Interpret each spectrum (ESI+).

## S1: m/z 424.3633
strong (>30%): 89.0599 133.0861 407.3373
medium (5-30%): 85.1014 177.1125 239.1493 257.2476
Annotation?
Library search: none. Formula: undetermined. Low-mass fragments fit 133.0861 C6H13O3+, 89.0599 C4H9O2+, 85.1014 C6H13+. Possible markers: 133.0861 (polyethylene glycol unit), 89.0599 (polyethylene glycol unit). tR 696 s.

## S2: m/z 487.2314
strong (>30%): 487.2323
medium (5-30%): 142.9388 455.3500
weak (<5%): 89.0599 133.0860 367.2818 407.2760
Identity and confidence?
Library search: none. Formula: undetermined. Low-mass fragments fit 133.0860 C6H13O3+, 89.0599 C4H9O2+. tR 698 s.

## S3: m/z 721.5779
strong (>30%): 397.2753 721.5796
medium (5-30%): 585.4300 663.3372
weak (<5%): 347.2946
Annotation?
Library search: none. Formula: undetermined. tR 705 s.

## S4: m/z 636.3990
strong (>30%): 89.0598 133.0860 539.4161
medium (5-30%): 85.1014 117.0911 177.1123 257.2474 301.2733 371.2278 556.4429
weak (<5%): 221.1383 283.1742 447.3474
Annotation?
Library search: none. Formula: undetermined. Low-mass fragments fit 133.0860 C6H13O3+, 117.0911 C6H13O2+, 89.0598 C4H9O2+, 85.1014 C6H13+. Possible markers: 133.0860 (polyethylene glycol unit), 89.0598 (polyethylene glycol unit). tR 707 s.

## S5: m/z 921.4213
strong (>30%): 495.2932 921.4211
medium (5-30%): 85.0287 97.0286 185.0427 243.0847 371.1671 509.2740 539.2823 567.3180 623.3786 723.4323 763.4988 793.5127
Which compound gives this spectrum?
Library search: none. Formula: undetermined. Low-mass fragments fit 97.0286 C5H5O2+, 85.0287 C4H5O2+. tR 722 s.

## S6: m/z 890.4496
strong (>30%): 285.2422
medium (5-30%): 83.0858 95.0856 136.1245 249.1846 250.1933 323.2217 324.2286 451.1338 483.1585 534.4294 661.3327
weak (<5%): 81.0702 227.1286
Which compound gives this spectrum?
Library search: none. Formula: undetermined. Low-mass fragments fit 95.0856 C7H11+, 83.0858 C6H11+. tR 723 s.

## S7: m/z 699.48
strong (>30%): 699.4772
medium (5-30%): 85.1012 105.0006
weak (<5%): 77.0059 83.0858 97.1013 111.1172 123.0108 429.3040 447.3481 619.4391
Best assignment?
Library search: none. Formula: undetermined. Low-mass fragments fit 111.1172 C8H15+, 97.1013 C7H13+, 85.1012 C6H13+, 83.0858 C6H11+. tR 726 s.

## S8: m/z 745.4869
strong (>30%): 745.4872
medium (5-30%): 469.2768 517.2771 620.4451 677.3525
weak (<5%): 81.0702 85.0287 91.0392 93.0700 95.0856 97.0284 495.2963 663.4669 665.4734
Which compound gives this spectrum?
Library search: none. Formula: undetermined. Low-mass fragments fit 97.0284 C5H5O2+, 95.0856 C7H11+, 93.0700 C7H9+, 91.0392 C3H7O3+, 85.0287 C4H5O2+, 81.0702 C6H9+. tR 740 s.

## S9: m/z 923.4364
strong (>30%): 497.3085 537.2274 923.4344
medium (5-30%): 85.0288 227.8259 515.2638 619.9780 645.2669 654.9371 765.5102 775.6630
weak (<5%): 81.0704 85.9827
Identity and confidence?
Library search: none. Formula: undetermined. Low-mass fragments fit 85.0288 C4H5O2+, 81.0704 C6H9+. tR 762 s.

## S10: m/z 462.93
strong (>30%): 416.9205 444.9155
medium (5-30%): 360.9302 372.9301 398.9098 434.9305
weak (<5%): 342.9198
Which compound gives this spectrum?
Reads as inorganic or metal-containing ion. tR 843 s.

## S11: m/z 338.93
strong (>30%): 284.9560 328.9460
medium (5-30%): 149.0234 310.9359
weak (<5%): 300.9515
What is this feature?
Reads as inorganic or metal-containing ion. tR 855 s.

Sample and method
Source given for the study: Pseudonitzschia
Instrument: Q-Exactive
Extract: unfiltered
Material: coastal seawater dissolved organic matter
Setting: coastal seawater site
Title: Pseudonitzschia Metabolomes
Tags: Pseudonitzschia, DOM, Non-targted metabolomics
